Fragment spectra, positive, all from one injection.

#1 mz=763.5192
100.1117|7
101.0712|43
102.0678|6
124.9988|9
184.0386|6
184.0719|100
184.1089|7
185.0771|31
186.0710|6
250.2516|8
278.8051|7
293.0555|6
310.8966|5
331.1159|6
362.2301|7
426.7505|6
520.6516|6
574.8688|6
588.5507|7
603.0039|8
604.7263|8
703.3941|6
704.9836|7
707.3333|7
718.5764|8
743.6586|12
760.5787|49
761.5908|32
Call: Fragments with one fitting formula: 101.0712 C4H9N2O+, 100.1117 C6H14N+. No formula scored well. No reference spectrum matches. RT = 6.3 min

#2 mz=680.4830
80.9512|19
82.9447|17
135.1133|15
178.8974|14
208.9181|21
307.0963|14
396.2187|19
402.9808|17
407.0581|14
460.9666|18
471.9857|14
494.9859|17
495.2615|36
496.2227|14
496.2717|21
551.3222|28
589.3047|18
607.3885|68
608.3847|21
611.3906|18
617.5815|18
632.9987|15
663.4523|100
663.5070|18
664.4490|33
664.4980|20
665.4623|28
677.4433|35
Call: Best ion formula, uncertain: C42H67NO4P+. Some main peaks are unassigned, so the spectrum may be mixed. RT = 6.3 min

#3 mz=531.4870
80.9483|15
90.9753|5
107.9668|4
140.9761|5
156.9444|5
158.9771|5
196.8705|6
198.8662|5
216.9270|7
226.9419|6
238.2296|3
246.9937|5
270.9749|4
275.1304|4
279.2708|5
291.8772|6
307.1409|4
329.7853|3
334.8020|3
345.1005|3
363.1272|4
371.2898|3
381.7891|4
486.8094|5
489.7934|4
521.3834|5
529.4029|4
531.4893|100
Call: Ion formula C32H64N2NaO2+; adduct and structure open. Another ion of the same compound would help confirm this. RT = 7.1 min

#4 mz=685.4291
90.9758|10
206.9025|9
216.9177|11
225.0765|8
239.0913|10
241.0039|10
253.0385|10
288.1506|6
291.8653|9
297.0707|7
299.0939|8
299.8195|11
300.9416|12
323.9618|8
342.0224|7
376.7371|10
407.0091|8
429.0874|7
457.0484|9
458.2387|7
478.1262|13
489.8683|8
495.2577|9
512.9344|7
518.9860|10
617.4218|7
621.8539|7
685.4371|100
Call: Likely siloxane background ion. A better scan would help confirm this. RT = 7.2 min

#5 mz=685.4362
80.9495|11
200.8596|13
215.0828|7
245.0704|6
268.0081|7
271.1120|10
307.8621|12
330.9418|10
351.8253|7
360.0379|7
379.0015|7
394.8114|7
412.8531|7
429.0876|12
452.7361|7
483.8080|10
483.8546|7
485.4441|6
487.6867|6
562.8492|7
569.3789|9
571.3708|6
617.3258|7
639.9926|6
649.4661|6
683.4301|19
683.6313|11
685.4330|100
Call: Likely siloxane background ion. A better scan would help confirm this. RT = 7.2 min

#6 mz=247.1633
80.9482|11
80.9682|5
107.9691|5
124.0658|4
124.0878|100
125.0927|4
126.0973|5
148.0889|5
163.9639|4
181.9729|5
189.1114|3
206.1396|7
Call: Possibly a dimer of the ion at 124.0878. No formula scored well. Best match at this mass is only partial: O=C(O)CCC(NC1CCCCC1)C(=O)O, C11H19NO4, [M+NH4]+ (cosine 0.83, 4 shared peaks). RT = 6.7 min

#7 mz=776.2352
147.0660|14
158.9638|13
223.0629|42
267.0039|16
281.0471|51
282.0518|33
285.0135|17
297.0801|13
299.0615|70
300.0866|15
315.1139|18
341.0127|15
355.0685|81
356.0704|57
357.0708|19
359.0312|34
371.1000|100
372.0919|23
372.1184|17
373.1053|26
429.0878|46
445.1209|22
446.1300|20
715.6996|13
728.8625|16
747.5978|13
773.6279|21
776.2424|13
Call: Likely siloxane background ion. A better scan would help confirm this. RT = 6.4 min

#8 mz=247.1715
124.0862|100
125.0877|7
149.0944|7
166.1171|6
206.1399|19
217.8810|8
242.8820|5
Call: Best ion formula, uncertain: C16H23O2+. A better scan would help confirm this. Some main peaks are unassigned, so the spectrum may be mixed. RT = 6.5 min

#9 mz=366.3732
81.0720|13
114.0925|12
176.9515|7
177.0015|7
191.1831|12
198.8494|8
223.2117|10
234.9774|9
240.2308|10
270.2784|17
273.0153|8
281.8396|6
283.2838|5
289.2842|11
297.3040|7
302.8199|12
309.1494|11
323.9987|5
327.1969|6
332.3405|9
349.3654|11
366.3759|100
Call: Best ion formula, uncertain: C24H48NO+. A better scan would help confirm this. RT = 6.3 min

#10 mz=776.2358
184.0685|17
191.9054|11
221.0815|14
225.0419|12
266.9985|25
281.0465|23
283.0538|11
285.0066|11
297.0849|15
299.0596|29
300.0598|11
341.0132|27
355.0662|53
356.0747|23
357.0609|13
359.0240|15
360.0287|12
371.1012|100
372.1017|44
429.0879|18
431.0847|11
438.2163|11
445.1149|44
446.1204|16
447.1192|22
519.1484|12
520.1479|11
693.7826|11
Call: Likely siloxane background ion. A better scan would help confirm this. RT = 6.4 min

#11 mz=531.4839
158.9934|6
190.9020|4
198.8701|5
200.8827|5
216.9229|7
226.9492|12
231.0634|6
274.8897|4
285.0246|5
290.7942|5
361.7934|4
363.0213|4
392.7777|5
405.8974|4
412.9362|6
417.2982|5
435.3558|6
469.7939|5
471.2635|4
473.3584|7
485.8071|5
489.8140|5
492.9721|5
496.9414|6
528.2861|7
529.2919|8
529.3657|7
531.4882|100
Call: Ion formula C32H64N2NaO2+; adduct and structure open. Another ion of the same compound would help confirm this. RT = 7.1 min

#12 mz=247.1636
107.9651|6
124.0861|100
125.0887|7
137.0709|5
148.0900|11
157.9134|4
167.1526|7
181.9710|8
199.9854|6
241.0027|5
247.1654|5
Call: Best ion formula, uncertain: C12H19N6+. A better scan would help confirm this. RT = 6.8 min.
Peak assignments: 124.0861: C6H10N3+; 247.1654: C12H19N6+ (precursor)

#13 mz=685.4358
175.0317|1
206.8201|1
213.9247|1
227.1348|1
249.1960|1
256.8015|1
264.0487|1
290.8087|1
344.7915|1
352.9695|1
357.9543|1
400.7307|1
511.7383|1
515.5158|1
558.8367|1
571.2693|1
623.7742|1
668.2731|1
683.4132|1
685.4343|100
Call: Ion formula C42H63NaO4P+; adduct and structure open. Another ion of the same compound would help confirm this. RT = 6.3 min

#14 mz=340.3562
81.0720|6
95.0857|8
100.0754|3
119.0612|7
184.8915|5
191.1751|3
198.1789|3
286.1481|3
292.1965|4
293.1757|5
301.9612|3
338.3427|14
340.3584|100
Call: Best ion formula, uncertain: C22H46NO+. A better scan would help confirm this. RT = 6.3 min

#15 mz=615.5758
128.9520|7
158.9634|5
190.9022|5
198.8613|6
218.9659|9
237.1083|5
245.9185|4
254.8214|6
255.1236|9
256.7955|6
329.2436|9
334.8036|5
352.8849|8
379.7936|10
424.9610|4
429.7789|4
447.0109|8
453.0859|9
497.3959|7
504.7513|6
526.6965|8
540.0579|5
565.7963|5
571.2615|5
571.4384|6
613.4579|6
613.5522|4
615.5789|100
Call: Best ion formula, uncertain: C38H76N2NaO2+. Another ion of the same compound would help confirm this. RT = 6.4 min

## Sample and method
Organism or sample type: Homo sapiens
Instrument: maXis
Preparation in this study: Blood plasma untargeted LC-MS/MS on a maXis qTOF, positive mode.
Sample: clinical group: after antibiotics; treatment: probe drugs (omeprazole, dextromethorphan, caffeine, midazolam); method: LC-MS/MS positive mode maXis; material: blood plasma; time: 005 min after dosing
Project: INN - Drug Metabolism Blood
Repository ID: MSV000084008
